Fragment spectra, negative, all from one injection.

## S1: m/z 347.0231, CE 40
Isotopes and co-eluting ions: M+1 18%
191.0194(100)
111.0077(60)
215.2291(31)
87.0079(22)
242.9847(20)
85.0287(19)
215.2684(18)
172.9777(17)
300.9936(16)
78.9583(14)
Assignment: No formula scored well. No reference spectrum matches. RT 2.1 min.

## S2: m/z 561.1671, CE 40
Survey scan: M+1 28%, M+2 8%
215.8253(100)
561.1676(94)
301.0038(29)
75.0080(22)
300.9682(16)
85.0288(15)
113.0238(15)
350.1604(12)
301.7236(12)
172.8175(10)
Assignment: No formula scored well. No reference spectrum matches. RT 2.1 min.

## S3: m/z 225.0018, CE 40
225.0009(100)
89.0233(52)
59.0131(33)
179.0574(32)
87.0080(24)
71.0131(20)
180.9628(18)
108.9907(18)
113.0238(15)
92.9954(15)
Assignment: Tentatively Daucic acid, O=C(O)C1=CC(O)C(O)C(C(=O)O)O1 (C7H8O7, [M+Na-2H]-). This ion alone may not settle the call. Estimated probability 0.58. The spectrum may be mixed. RT 2.2 min.

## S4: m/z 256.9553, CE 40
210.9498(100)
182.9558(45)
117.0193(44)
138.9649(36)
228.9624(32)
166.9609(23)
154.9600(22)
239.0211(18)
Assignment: Likely inorganic or metal-containing ion. Estimated probability 0.80. The spectrum may be mixed. RT 2.2 min.

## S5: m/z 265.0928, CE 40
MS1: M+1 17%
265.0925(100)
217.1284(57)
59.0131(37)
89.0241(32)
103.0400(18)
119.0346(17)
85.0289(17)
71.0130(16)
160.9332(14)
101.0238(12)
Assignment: Precursor loses C6H10O4 to 119.0346, C6H10O5 to 103.0400, C6H12O6 to 85.0289. Peaks explained: 103.0400 C4H7O3-, 89.0241 C3H5O3-, 59.0131 C2H3O2-. Likely formula C10H18O8 ([M-H]-, ion C10H17O8-). Class: Organooxygen compounds. Estimated probability 0.94. RT 2.1 min.
Structure candidates for C10H18O8 [M-H]-, most likely first: CC(C)(OC1OC(CO)C(O)C(O)C1O)C(=O)O 12%; none of these 88%

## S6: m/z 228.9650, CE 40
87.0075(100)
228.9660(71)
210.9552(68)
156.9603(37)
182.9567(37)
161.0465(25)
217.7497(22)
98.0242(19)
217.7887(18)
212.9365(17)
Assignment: Likely inorganic or metal-containing ion. Estimated probability 0.80. The spectrum may be mixed. RT 2.2 min.

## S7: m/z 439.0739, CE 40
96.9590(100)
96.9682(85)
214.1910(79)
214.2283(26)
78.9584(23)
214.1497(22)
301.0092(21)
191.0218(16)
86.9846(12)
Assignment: Likely inorganic or metal-containing ion. A better scan would help confirm this. Estimated probability 0.78. The spectrum may be mixed. RT 2.1 min.

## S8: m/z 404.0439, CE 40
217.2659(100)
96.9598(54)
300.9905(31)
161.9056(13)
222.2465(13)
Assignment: Likely inorganic or metal-containing ion. A better scan would help confirm this. Estimated probability 0.78. RT 2.1 min.

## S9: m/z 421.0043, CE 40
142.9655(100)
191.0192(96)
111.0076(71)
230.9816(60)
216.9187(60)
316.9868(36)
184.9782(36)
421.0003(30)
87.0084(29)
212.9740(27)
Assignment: No formula scored well. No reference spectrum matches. The spectrum may be mixed. RT 2.2 min.

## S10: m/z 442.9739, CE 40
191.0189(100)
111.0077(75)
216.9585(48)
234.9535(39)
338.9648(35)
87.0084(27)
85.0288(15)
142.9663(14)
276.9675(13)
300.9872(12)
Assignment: No formula scored well. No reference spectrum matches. The spectrum may be mixed. RT 2.1 min.

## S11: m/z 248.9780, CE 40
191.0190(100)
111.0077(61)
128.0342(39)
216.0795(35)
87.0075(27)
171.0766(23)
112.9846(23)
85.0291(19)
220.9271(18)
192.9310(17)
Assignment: No formula scored well. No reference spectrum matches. The spectrum may be mixed. RT 2.1 min.

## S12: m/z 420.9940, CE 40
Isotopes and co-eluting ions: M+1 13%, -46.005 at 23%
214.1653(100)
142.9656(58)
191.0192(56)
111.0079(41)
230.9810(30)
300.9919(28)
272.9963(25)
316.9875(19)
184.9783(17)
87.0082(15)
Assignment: No formula scored well. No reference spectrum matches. RT 2.1 min.

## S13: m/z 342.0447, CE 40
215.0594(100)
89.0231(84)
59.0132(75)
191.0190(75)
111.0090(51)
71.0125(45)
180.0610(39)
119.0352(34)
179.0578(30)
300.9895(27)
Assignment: No formula scored well. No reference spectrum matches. The spectrum may be mixed. RT 2.1 min.

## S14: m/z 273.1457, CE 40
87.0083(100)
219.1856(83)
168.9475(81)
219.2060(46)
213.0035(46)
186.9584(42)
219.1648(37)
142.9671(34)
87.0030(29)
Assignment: Tentative composition C12H21N2O5-. Some main peaks are unassigned, so the spectrum may be mixed. The spectrum may be mixed. RT 2.2 min.

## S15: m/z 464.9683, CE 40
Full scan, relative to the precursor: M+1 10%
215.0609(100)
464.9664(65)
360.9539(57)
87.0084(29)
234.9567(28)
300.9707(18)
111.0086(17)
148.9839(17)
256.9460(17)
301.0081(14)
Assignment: No formula scored well. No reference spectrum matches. RT 2.2 min.

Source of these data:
Species: Triticum aestivum
Acquired on: Thermo Q Exactive HF-X Orbitrap
Study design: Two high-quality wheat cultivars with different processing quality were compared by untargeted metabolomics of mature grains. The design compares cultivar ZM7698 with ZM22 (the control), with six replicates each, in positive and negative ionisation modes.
Strain: Zhoumai 22
Method: negative polarity, C18
Extract: 80% methanol
Material: grain
Run details: cultivar: ZM22
Dataset: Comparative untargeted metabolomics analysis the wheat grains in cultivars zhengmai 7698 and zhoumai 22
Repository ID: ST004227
